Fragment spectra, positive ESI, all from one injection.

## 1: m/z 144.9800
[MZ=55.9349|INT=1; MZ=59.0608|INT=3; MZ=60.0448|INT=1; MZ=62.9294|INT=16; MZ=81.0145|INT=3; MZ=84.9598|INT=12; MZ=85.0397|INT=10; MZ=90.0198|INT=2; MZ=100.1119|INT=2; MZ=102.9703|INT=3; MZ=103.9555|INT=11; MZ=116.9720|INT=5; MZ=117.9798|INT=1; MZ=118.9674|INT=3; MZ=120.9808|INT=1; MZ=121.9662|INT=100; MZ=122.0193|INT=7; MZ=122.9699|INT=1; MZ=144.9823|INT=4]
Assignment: Reads as inorganic or metal-containing ion. This scan alone may not settle the call. RT 14.9 min.

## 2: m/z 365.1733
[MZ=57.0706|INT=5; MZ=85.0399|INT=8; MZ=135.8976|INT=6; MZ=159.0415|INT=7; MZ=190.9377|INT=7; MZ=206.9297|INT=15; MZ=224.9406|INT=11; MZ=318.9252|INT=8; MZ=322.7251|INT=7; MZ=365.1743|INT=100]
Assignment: The ion is C21H26NaO4+. Another ion of the same compound would help confirm this. RT 14.9 min.

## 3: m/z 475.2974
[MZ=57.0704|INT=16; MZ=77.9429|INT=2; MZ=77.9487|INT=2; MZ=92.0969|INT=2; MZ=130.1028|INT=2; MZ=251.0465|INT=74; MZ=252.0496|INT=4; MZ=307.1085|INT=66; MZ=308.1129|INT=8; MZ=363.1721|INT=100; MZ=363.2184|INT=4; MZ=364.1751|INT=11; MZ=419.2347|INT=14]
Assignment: Likely formula C28H43O4P ([M+H]+, ion C28H44O4P+). Likely class: Organic phosphoric acids and derivatives. RT 14.9 min.
Possible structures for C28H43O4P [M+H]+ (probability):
bis(2,4-ditert-butylphenyl) hydrogen phosphate, CC(C)(C)c1ccc(OP(=O)(O)Oc2ccc(C(C)(C)C)cc2C(C)(C)C)c(C(C)(C)C)c1, p=0.30
bis(2,6-ditert-butylphenyl) hydrogen phosphate, CC(C)(C)c1cccc(C(C)(C)C)c1OP(=O)(O)Oc1c(C(C)(C)C)cccc1C(C)(C)C, p=0.07
CC(C)(C)CC(C)(C)c1ccc(OP(=O)(O)Oc2ccc(C(C)(C)CC(C)(C)C)cc2)cc1, p=0.04
bis(3,5-ditert-butylphenyl) hydrogen phosphate, CC(C)(C)c1cc(OP(=O)(O)Oc2cc(C(C)(C)C)cc(C(C)(C)C)c2)cc(C(C)(C)C)c1, p=0.03
none of these, p=0.56
Annotated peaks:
419.2347: C24H36O4P+ loss of C4H8
363.1721: C20H28O4P+
307.1085: C16H20O4P+
251.0465: C12H12O4P+
57.0704: C4H9+

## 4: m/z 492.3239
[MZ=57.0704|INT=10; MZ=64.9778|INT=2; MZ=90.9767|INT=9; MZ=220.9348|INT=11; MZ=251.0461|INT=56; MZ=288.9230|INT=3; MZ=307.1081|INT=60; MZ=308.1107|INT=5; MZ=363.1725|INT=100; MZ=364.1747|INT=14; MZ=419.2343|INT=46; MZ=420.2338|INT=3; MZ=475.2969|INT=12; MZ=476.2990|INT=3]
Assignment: [M+NH4]+ of C28H43O4P; best candidate, uncertain: bis(2,4-ditert-butylphenyl) hydrogen phosphate, CC(C)(C)c1ccc(OP(=O)(O)Oc2ccc(C(C)(C)C)cc2C(C)(C)C)c(C(C)(C)C)c1. Likely class: Organic phosphoric acids and derivatives. RT 14.9 min.
Possible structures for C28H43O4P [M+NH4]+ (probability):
bis(2,4-ditert-butylphenyl) hydrogen phosphate, CC(C)(C)c1ccc(OP(=O)(O)Oc2ccc(C(C)(C)C)cc2C(C)(C)C)c(C(C)(C)C)c1, p=0.64
bis(2,6-ditert-butylphenyl) hydrogen phosphate, CC(C)(C)c1cccc(C(C)(C)C)c1OP(=O)(O)Oc1c(C(C)(C)C)cccc1C(C)(C)C, p=0.04
bis(3,5-ditert-butylphenyl) hydrogen phosphate, CC(C)(C)c1cc(OP(=O)(O)Oc2cc(C(C)(C)C)cc(C(C)(C)C)c2)cc(C(C)(C)C)c1, p=0.03
none of these, p=0.29
Annotated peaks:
475.2969: C28H44O4P+ loss of NH3
419.2343: C24H36O4P+ loss of C4H11N
363.1725: C20H28O4P+
307.1081: C16H20O4P+
251.0461: C12H12O4P+
57.0704: C4H9+

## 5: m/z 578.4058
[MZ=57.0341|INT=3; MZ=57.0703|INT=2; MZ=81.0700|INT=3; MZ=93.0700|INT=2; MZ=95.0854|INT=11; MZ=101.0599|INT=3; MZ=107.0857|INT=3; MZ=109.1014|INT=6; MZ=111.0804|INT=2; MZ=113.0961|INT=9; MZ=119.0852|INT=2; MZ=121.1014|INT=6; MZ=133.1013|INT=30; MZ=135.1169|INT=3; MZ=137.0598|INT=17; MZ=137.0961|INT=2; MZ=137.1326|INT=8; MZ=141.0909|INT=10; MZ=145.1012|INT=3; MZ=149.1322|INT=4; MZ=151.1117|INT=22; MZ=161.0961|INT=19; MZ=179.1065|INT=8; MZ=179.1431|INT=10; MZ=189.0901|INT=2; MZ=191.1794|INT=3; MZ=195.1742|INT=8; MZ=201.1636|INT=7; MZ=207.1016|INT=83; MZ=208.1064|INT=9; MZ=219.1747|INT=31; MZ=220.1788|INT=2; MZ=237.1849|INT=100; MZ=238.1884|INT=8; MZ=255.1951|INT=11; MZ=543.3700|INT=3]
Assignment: Ion formula probably C33H56NO7+. This spectrum alone may not be enough to confirm it. RT 14.9 min.
Annotated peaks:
255.1951: C15H27O3+
237.1849: C15H25O2+
219.1747: C15H23O+
207.1016: C12H15O3+
201.1636: C15H21+
195.1742: C13H23O+
179.1431: C12H19O+
179.1065: C11H15O2+
161.0961: C11H13O+
151.1117: C10H15O+
141.0909: C8H13O2+
137.1326: C10H17+
137.0598: C8H9O2+
133.1013: C10H13+
121.1014: C9H13+
113.0961: C7H13O+
109.1014: C8H13+
95.0854: C7H11+

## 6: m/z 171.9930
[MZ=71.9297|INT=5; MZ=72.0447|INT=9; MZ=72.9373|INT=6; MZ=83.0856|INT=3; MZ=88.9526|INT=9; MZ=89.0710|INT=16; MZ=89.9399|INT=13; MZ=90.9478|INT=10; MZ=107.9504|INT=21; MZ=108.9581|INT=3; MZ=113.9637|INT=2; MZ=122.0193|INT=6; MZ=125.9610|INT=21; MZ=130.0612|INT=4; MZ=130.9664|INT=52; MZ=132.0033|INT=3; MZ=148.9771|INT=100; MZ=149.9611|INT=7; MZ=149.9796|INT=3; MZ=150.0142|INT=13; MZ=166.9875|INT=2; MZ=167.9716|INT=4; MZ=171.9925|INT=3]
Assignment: Reads as inorganic or metal-containing ion. RT 14.9 min.

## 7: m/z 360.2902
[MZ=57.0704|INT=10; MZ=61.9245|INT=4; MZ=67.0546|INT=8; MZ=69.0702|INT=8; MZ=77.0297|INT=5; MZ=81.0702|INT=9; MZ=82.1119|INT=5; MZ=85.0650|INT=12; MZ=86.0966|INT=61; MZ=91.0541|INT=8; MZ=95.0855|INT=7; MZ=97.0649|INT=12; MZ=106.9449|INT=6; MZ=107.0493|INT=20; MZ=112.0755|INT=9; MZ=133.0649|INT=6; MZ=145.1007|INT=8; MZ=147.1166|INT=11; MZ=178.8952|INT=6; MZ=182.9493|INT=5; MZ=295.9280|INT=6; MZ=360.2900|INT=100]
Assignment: Ion formula probably C23H38NO2+. RT 14.9 min.
Annotated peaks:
360.2900: precursor
147.1166: C11H15+
145.1007: C11H13+
133.0649: C9H9O+
112.0755: C6H10NO+
107.0493: C7H7O+
97.0649: C6H9O+
95.0855: C7H11+
91.0541: C7H7+
86.0966: C5H12N+
85.0650: C5H9O+
81.0702: C6H9+
69.0702: C5H9+
67.0546: C5H7+
57.0704: C4H9+

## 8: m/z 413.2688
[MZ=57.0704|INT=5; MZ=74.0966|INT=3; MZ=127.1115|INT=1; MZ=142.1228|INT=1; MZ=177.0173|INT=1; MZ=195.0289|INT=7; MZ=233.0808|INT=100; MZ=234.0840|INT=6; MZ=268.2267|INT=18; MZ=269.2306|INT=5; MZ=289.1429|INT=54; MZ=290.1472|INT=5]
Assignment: Ion formula probably C26H37O4+. RT 15.0 min.
Annotated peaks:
289.1429: C17H21O4+
233.0808: C13H13O4+
57.0704: C4H9+

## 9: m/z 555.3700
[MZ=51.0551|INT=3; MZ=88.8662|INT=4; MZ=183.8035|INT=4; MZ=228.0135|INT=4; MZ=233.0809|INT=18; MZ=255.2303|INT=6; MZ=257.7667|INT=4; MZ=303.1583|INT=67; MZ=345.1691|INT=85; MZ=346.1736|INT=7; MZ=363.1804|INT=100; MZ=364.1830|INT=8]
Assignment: Likely formula C34H50O6 ([M+H]+, ion C34H51O6+). Likely class: Benzopyrans. RT 15.0 min.
Possible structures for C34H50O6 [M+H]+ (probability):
C=C(C)C(CC=C(C)C)CC1(CC=C(C)C)C(=O)C(C(CCC)CC(=O)OC)=C(OC)C2=C1OC(C)C(C)C2=O, p=0.07
C=C(C)C1CC(CC2(CC=C(C)C)C(=O)C3=C(OC(C)C(C)C3=O)C(C(CCCCC)CC(=O)O)=C2O)C1(C)C, p=0.05
C=C(C)CCC(CC1(CC=C(C)C)C(=O)C(C(CCC)CC(=O)OC)=C2OC(C)C(C)C(=O)C2=C1OC)C(=C)C, p=0.04
C=C(C)C1CC(CC2(CC=C(C)C)C(=O)C(C(CCC)CC(=O)OC)=C3OC(C)C(C)C(=O)C3=C2OC)C1(C)C, p=0.03
none of these, p=0.81
Annotated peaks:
363.1804: C20H27O6+
345.1691: C20H25O5+
303.1583: C18H23O4+
233.0809: C13H13O4+

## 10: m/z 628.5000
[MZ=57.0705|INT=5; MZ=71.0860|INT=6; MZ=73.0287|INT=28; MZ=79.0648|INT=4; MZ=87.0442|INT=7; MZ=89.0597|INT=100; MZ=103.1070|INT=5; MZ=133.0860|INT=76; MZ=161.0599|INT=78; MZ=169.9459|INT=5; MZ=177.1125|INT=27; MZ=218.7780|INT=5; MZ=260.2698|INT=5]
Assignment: [M+NH4]+ of C32H66O10; a weak lead is CCCCCCCCCCCCCCOCCOCCOCCOCCOCCOCCOCCOCCOCCO or something close to it. Likely class: Organooxygen compounds. RT 15.0 min.
Possible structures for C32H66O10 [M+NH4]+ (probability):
CCCCCCCCCCCCCCOCCOCCOCCOCCOCCOCCOCCOCCOCCO, p=0.61
none of these, p=0.39
Annotated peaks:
177.1125: C8H17O4+
161.0599: C10H9O2+
133.0860: C6H13O3+
89.0597: C4H9O2+
87.0442: C4H7O2+
73.0287: C3H5O2+
71.0860: C5H11+
57.0705: C4H9+

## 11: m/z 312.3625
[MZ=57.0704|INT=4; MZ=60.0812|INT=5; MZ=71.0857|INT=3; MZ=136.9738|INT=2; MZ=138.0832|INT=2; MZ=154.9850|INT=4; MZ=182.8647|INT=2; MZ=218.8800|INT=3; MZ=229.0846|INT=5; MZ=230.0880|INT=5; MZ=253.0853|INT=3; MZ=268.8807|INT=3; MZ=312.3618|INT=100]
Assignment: Ion formula probably C21H46N+. RT 15.0 min.

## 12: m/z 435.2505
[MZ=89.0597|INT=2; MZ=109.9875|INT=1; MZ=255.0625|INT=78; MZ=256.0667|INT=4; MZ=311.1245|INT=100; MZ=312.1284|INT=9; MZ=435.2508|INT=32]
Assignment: Ion formula probably C26H36NaO4+. Another ion of the same compound would help confirm this. RT 15.0 min.
Annotated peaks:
435.2508: precursor
311.1245: C17H20NaO4+
255.0625: C13H12NaO4+

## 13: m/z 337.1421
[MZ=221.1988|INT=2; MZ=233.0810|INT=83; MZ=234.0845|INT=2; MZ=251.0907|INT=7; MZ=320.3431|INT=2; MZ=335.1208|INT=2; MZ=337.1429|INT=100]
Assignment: Ion formula probably C21H21O4+. This scan alone may not settle the call. RT 15.0 min.
Possible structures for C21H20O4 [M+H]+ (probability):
Cc1c(O)c2c(c(C(=O)C=Cc3ccccc3)c1O)OC(C)(C)C=C2, p=0.10
none of these, p=0.90
Annotated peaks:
337.1429: precursor
233.0810: C13H13O4+

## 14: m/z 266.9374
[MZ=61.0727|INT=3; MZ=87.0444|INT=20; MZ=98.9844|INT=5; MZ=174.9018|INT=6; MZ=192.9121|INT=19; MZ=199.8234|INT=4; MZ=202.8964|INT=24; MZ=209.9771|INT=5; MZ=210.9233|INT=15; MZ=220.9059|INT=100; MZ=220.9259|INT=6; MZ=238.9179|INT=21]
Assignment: Reads as inorganic or metal-containing ion. RT 15.0 min.

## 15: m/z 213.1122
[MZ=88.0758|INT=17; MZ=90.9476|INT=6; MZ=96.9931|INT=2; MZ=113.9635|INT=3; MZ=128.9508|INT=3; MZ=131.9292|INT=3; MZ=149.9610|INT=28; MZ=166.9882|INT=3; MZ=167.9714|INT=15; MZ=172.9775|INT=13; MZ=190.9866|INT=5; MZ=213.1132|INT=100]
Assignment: Reads as inorganic or metal-containing ion. RT 15.0 min.

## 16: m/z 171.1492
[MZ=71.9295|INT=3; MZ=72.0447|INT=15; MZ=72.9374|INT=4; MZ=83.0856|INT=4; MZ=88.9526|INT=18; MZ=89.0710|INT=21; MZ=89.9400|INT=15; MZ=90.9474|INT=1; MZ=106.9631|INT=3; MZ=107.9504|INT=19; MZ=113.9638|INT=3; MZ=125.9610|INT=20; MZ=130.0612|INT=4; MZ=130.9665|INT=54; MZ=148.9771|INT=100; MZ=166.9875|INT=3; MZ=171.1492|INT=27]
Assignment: Ion formula probably C9H19N2O+. Some main peaks are unassigned, so the spectrum may be mixed. RT 15.0 min.

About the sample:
Mass spectrometer: Q-Exactive plus
Preparation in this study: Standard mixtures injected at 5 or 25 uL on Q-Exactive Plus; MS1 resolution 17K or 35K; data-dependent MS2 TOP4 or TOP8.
Run type: standard
Material: NIH standard mixture
Dose: concentration level 1
Method: MS1 resolution 17K, TOP8
Dataset: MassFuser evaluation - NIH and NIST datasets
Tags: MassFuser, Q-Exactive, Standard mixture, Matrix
